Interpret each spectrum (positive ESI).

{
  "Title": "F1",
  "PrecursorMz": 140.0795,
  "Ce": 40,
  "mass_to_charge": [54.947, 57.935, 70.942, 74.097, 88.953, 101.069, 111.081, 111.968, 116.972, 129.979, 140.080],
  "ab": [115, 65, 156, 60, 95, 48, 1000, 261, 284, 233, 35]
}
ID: Not annotated. RT 2.7 min.

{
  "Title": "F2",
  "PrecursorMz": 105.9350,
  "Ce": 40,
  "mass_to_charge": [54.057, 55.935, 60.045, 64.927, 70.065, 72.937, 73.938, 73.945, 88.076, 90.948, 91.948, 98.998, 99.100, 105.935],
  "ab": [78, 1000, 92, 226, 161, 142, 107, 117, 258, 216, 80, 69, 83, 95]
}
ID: Reads as inorganic or metal-containing ion. RT 2.8 min.

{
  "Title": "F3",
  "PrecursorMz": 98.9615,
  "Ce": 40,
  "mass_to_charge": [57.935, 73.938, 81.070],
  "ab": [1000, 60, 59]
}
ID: Reads as inorganic or metal-containing ion. The spectrum may be mixed. RT 2.7 min.

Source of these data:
Organism or sample type: Mus musculus
Instrument: Thermo Q Exactive HF hybrid Orbitrap
Material: brown adipose tissue
Method: positive mode, BEH C18
Treatment: room temperature control 23 C
Time: 2 days
Genotype: wild type
Study: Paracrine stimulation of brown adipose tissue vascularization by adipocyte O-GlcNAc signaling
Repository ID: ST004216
